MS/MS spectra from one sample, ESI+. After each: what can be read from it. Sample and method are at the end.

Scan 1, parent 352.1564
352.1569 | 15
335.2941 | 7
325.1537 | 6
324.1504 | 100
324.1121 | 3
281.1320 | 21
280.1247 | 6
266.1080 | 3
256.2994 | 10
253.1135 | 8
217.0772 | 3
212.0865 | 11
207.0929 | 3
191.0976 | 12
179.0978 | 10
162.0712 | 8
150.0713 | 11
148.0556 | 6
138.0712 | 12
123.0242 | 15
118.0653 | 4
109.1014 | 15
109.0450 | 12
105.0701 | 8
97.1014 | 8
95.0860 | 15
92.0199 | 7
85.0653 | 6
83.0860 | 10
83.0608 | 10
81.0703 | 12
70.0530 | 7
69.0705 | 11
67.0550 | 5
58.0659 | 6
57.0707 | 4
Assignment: By mass alone: 109.1014 C8H13+, 105.0701 C8H9+, 97.1014 C7H13+, 95.0860 C7H11+, 85.0653 C5H9O+, 83.0860 C6H11+, 83.0608 C4H7N2+, 81.0703 C6H9+, 69.0705 C5H9+. No confident formula. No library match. It comes off at 4.9 min.

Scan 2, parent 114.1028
114.1027 | 63 precursor
96.0811 | 21
88.9373 | 8
83.0860 | 3
72.0814 | 7 C4H10N+ (CH2N2 lost)
72.0451 | 8
71.0610 | 100 C3H7N2+ (C2H5N lost)
70.0658 | 6 C4H8N+ (CH4N2 lost)
69.0706 | 3
58.0659 | 19 C3H8N+ (C2H4N2 lost)
56.0503 | 7 C3H6N+ (C2H6N2 lost)
55.0187 | 6
Assignment: C5H12N3+; most likely C5H11N3 as [M+H]+. No structure assigned. Confidence 0.73. It comes off at 4.7 min.

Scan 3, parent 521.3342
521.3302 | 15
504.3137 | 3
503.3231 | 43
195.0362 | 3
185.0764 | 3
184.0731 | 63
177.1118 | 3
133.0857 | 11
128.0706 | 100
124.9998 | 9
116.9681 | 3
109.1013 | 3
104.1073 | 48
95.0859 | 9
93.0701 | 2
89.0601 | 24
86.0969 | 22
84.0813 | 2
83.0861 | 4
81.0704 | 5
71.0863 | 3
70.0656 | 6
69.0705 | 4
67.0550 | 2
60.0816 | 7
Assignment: By mass alone: 128.0706 C6H10NO2+, 104.1073 C5H14NO+, 95.0859 C7H11+, 89.0601 C4H9O2+, 86.0969 C5H12N+, 81.0704 C6H9+, 70.0656 C4H8N+. Possible markers: 104.1073 (choline), 89.0601 (polyethylene glycol unit). Tentative formulas, best first: C27H45N4O6+ (score 0.09, explains 81%). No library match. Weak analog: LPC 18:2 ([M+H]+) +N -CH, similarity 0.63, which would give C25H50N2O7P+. It comes off at 4.8 min.

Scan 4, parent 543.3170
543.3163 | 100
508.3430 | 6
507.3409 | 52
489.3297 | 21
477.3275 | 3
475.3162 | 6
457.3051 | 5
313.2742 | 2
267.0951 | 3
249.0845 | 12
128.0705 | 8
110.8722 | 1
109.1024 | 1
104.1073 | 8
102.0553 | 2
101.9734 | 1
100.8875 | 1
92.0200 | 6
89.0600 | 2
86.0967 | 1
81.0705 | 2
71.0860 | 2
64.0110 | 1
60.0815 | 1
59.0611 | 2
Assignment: Neutral losses: HCl to 507.3409. By mass alone: 128.0705 C6H10NO2+, 104.1073 C5H14NO+. No confident formula. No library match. It comes off at 4.8 min.

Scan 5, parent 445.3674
445.3716 | 2 precursor
428.3592 | 7
427.3573 | 23 C29H47O2+ (H2O lost)
205.1224 | 8 C13H17O2+
203.1067 | 5 C13H15O2+
191.1068 | 3
177.0913 | 2
165.0908 | 61 C10H13O2+
163.1114 | 2
149.0959 | 6 C10H13O+
138.0497 | 9
137.0457 | 100
111.1169 | 2
109.1016 | 2
97.1015 | 5 C7H13+
95.0859 | 4 C7H11+
89.0600 | 2
83.0860 | 11 C6H11+
81.0704 | 3
69.0705 | 16 C5H9+
67.0548 | 2
57.0706 | 3
Assignment: C29H49O3+; most likely C29H48O3 as [M+H]+. No structure assigned. Confidence 0.83. It comes off at 4.7 min.

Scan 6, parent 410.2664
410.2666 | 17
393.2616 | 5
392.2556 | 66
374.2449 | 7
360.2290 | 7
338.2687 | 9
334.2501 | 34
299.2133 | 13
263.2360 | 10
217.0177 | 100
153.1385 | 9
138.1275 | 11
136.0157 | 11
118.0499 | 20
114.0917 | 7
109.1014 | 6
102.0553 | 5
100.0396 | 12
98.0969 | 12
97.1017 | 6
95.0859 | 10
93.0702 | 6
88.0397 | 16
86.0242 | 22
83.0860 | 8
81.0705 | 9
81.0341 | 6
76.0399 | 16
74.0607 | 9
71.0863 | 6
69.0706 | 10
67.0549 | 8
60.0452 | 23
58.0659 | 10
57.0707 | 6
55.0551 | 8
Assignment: By mass alone: 118.0499 C4H8NO3+, 114.0917 C6H12NO+, 109.1014 C8H13+, 102.0553 C4H8NO2+, 100.0396 C4H6NO2+, 98.0969 C6H12N+, 97.1017 C7H13+, 95.0859 C7H11+, 93.0702 C7H9+, 88.0397 C3H6NO2+, 86.0242 C3H4NO2+, 83.0860 C6H11+, 81.0705 C6H9+, 81.0341 C5H5O+, 76.0399 C2H6NO2+, 74.0607 C3H8NO+, 71.0863 C5H11+, 69.0706 C5H9+, 67.0549 C5H7+. No confident formula. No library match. It comes off at 4.8 min.

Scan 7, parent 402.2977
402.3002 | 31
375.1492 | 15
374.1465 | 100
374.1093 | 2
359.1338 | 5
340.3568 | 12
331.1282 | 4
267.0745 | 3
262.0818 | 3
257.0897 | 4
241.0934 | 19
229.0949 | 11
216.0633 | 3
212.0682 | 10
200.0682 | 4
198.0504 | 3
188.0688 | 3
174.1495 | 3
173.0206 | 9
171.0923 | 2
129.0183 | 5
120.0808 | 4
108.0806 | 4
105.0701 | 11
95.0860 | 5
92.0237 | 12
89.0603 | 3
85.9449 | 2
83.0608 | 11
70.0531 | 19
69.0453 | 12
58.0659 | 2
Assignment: The ion is C23H41NNaO3+. This ion alone may not settle the call. Some main peaks are unassigned, so the spectrum may be mixed. It comes off at 4.9 min.

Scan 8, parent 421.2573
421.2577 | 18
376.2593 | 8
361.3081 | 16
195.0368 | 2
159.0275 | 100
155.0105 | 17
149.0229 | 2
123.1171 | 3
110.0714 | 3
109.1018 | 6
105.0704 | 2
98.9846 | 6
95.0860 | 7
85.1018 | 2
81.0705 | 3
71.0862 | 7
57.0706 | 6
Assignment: By mass alone: 109.1018 C8H13+, 95.0860 C7H11+, 71.0862 C5H11+, 57.0706 C4H9+. No confident formula. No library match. It comes off at 4.8 min.

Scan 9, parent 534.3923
534.3899 | 44 precursor
341.3961 | 2
340.3937 | 50 C23H50N+
195.0366 | 2
184.0733 | 18 C5H15NO4P+
125.0000 | 10 C2H6O4P+
121.0924 | 2
120.0890 | 8
119.0856 | 16 C9H11+
104.1074 | 100 C5H14NO+
95.0861 | 3
92.0237 | 8
86.0970 | 15 C5H12N+
60.0816 | 9 C3H10N+
Assignment: Likely the lipid LPC O-20:2 (C28H56NO6P, [M+H]+). Confidence 0.87. It comes off at 4.8 min.

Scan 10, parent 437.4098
437.4122 | 100 precursor
421.2737 | 3
362.3423 | 4 C24H44NO+ (C3H9NO lost)
167.0341 | 5
155.1545 | 4 C9H19N2+
155.0111 | 5
150.0271 | 4
149.0231 | 32
141.1392 | 5 C8H17N2+
140.1432 | 21 C9H18N+
123.1176 | 3
99.0920 | 95 C5H11N2+
98.0969 | 15 C6H12N+
95.0860 | 2
82.0657 | 9 C5H8N+
81.0704 | 10 C6H9+
71.0862 | 10 C5H11+
69.0705 | 4 C5H9+
59.0612 | 6 C2H7N2+
58.0659 | 89 C3H8N+
57.0707 | 4 C4H9+
55.0551 | 3
Assignment: C27H53N2O2+; most likely C27H52N2O2 as [M+H]+. No structure assigned. Confidence 0.81. It comes off at 4.8 min.

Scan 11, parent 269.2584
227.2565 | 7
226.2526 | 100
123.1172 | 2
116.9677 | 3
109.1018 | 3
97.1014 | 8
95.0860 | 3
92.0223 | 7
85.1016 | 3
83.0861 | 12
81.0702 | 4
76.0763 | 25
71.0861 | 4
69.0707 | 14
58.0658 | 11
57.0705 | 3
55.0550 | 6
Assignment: Best ion formula, uncertain: C16H33N2O+. It comes off at 4.9 min.

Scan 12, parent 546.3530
546.3527 | 100 precursor
488.2831 | 4
487.2791 | 50
342.3075 | 3
341.3046 | 36
285.2788 | 2
195.0360 | 6
146.9816 | 86 C2H5NaO4P+
123.1167 | 2
116.9682 | 4
111.1170 | 2
109.1015 | 3
104.1073 | 47 C5H14NO+
97.1015 | 4 C7H13+
95.0859 | 7 C7H11+
86.0970 | 38 C5H12N+
85.1017 | 9 C6H13+
83.0861 | 5 C6H11+
81.0704 | 6 C6H9+
71.0862 | 12 C5H11+
71.0736 | 4
69.0705 | 3
67.0548 | 2
57.0707 | 11 C4H9+
57.0343 | 3
Assignment: C26H54NNaO7P+; most likely C26H54NO7P as [M+Na]+. No structure assigned. Confidence 1.00. It comes off at 4.8 min.

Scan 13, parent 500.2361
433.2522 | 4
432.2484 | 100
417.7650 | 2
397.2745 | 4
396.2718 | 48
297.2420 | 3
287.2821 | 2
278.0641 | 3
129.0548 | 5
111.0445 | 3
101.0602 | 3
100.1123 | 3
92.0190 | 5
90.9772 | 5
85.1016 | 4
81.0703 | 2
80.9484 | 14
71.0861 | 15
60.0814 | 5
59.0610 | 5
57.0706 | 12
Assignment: By mass alone: 71.0861 C5H11+, 59.0610 C2H7N2+. No confident formula. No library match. It comes off at 4.8 min.

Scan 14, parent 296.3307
296.3307 | 100 precursor
256.2628 | 1
135.1164 | 1
123.0238 | 1
111.1170 | 2 C8H15+
109.1013 | 1 C8H13+
97.1016 | 10 C7H13+
95.0858 | 3 C7H11+
92.0204 | 3
85.1015 | 3 C6H13+
83.0861 | 17 C6H11+
81.0705 | 1 C6H9+
76.8979 | 1
71.0862 | 6 C5H11+
69.0705 | 15 C5H9+
67.0547 | 1 C5H7+
58.0659 | 11 C3H8N+
57.0707 | 8 C4H9+
55.0550 | 8 C4H7+
Assignment: C20H42N+; most likely C20H41N as [M+H]+. No structure assigned. Confidence 0.85. It comes off at 4.8 min.

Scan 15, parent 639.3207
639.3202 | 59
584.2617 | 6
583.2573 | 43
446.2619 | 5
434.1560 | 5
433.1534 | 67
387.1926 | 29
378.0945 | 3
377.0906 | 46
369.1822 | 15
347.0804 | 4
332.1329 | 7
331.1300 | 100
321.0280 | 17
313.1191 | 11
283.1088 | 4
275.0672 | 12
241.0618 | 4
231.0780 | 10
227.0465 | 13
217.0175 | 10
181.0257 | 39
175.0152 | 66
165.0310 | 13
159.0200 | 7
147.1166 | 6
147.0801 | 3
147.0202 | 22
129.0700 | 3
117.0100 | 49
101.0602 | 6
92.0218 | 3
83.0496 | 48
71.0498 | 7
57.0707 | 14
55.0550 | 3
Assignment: By mass alone: 101.0602 C5H9O2+, 83.0496 C5H7O+, 71.0498 C4H7O+. No confident formula. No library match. It comes off at 4.9 min.

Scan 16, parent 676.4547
676.4505 | 21 precursor
630.1848 | 2
617.1793 | 9
616.1753 | 44
558.1594 | 3
557.1622 | 17
498.1499 | 9
195.0355 | 3
184.0732 | 100 C5H15NO4P+
124.9999 | 8 C2H6O4P+
116.9681 | 5
86.0969 | 23 C5H12N+
60.0814 | 3
Assignment: Best ion formula, uncertain: C35H67NO9P+. It comes off at 4.9 min.

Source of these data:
Species: Homo sapiens
Mass spectrometer: Q-Exactive MS
Study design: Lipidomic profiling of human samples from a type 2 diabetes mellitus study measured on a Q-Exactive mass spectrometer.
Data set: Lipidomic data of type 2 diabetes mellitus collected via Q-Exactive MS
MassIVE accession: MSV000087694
